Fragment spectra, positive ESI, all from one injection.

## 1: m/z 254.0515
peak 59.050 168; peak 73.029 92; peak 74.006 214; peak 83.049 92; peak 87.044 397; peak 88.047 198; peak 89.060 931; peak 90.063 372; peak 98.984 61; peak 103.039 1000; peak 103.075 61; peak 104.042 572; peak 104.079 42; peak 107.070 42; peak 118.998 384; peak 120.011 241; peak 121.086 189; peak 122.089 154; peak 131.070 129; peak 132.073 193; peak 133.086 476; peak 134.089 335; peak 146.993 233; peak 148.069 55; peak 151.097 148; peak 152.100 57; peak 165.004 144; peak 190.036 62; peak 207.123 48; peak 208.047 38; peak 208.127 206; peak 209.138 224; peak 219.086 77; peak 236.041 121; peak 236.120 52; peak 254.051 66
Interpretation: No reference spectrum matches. No confident formula. Small ions: 121.086 C5H13O3+. The spectrum may be mixed. Retention time: 272 s. Collision energy 30.

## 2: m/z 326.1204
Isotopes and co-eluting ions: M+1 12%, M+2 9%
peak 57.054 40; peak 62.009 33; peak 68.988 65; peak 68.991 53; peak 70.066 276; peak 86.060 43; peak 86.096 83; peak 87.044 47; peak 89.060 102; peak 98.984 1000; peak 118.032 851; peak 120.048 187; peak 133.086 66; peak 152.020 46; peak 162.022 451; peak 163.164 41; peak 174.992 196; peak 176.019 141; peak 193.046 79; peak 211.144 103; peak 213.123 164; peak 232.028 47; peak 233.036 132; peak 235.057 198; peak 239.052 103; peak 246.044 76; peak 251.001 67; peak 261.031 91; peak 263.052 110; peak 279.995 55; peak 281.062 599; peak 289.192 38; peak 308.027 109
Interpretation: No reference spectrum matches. No confident formula. Precursor loses C2H7N to 281.062, C3H9NO2 to 235.057. Small ions: 89.060 C4H9O2+, 86.096 C5H12N+, 70.066 C4H8N+. Commonly read as 70.066 (proline immonium), though other structures fit. Retention time: 276 s. Collision energy 30.

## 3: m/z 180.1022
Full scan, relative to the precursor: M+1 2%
peak 69.070 466 <C5H9+>; peak 84.081 85 <C5H10N+>; peak 86.097 104; peak 95.049 169 <C6H7O+>; peak 100.024 69; peak 107.049 90 <C7H7O+>; peak 110.078 207; peak 120.081 114 <C8H10N+>; peak 123.044 221 <C7H7O2+>; peak 134.060 218 <C8H8NO+>; peak 152.071 155 <C8H10NO2+>; peak 156.997 96; peak 157.993 163; peak 167.095 99 <C9H13NO2+•>; peak 180.102 1000 <precursor>
Interpretation: Likely formula C10H13NO2 ([M+H]+, ion C10H14NO2+). Retention time: 282 s. Collision energy 30.

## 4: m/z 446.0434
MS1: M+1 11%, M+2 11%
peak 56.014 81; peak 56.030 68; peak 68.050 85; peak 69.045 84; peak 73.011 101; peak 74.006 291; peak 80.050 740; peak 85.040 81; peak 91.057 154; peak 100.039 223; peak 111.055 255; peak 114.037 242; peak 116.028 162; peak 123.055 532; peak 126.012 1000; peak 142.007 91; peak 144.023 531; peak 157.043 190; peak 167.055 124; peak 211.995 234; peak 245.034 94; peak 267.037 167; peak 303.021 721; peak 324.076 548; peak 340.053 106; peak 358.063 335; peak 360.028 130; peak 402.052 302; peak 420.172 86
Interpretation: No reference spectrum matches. Ranked ion formulas (unconfirmed): C14H16N5O8S2+ (100% of fragment height). The first would be C14H15N5O8S2 as [M+H]+. Assuming C14H16N5O8S2+: fragment formulas: 402.052 C13H16N5O6S2+, 358.063 C12H16N5O4S2+, 324.076 C12H14N5O4S+, 245.034 C7H9N4O4S+, 157.043 C6H9N2OS+, 144.023 C4H6N3OS+, 142.007 C4H4N3OS+, 126.012 C4H4N3S+, 123.055 C6H7N2O+, 116.028 C3H6N3S+, 114.037 C5H8NS+, 111.055 C5H7N2O+, 100.039 C4H6NO2+, 91.057 C4H11S+, 85.040 C3H5N2O+, 80.050 C5H6N+, 74.006 C2H4NS+, 73.011 C3H5S+, 69.045 C3H5N2+, 68.050 C4H6N+, 56.014 C2H2NO+. Precursor loses CO2 to 402.052. Retention time: 289 s. Collision energy 30.

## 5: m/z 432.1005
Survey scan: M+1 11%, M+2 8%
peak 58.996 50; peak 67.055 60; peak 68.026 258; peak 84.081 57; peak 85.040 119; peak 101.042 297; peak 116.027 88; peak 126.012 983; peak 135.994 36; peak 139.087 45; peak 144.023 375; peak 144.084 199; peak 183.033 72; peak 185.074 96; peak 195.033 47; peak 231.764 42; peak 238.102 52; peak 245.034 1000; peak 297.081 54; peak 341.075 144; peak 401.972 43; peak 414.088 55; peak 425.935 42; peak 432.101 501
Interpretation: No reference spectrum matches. Ranked ion formulas (unconfirmed): C23H18N3O4S+ (88% of fragment height). Small ions: 85.040 C3H5N2O+, 84.081 C5H10N+, 67.055 C5H7+. Retention time: 289 s. Collision energy 30.

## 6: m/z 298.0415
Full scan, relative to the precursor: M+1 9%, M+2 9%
peak 73.029 26; peak 74.006 97 <C2H4NS+>; peak 74.024 14; peak 74.990 11; peak 87.044 173 <C4H7O2+>; peak 89.060 68 <C4H9O2+>; peak 90.063 13; peak 102.967 47 <C3H3S2+>; peak 103.039 67 <C4H7O3+>; peak 104.042 15; peak 116.016 101 <C4H6NOS+>; peak 120.011 54 <C3H6NO2S+>; peak 120.995 67 <C3H5O3S+>; peak 131.070 19; peak 133.086 22; peak 148.973 16; peak 162.022 1000 <C5H8NO3S+>; peak 163.025 19; peak 166.983 39; peak 175.096 34; peak 210.026 18; peak 252.036 39; peak 256.031 38; peak 263.149 18; peak 280.778 12; peak 298.041 20 <precursor>
Interpretation: Best ion formula, uncertain: C9H16NO6S2+. Likely class: Carboxylic acids and derivatives. Retention time: 287 s. Collision energy 30.
Candidates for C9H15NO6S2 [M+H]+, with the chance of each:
- COC(=O)OCCSSCC(NC(C)=O)C(=O)O, p=0.22
- other, p=0.78

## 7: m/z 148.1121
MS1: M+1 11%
peak 83.960 43; peak 84.045 82; peak 117.070 140 <C9H9+>; peak 121.028 60; peak 131.110 41; peak 133.089 121; peak 148.112 1000 <precursor>
Interpretation: Composition C10H14N+; not identified further. Retention time: 273 s. Collision energy 30.
Candidates, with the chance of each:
- Ephedrine, CNC(C)C(O)c1ccccc1 as [M+H-H2O]+, p=0.30
- 4,4-dimethyl-5-methylidenecyclohepta-2,6-dien-1-imine, C=C1C=CC(=N)C=CC1(C)C as [M+H]+, p=0.23
- 7-ethenyl-N-methylcyclohepta-1,3,6-trien-1-amine, C=CC1=CCC=CC=C1NC as [M+H]+, p=0.11
- other, p=0.36

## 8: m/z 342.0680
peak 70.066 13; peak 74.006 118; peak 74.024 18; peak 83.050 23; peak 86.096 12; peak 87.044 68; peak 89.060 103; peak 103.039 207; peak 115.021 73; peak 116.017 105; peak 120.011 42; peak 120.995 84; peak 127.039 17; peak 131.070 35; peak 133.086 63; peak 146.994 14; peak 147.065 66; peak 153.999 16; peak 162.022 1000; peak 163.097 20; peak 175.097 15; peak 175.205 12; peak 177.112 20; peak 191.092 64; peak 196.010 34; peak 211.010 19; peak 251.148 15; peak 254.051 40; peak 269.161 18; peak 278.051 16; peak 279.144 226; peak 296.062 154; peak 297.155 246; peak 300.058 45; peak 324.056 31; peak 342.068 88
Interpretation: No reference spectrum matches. Ranked ion formulas (unconfirmed): C11H20NO7S2+ (85% of fragment height). Small ions: 147.065 C6H11O4+, 103.039 C4H7O3+, 89.060 C4H9O2+, 87.044 C4H7O2+. The spectrum may be mixed. Retention time: 290 s. Collision energy 30.

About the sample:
MS platform: Thermo Scientific Q Exactive Plus
MassIVE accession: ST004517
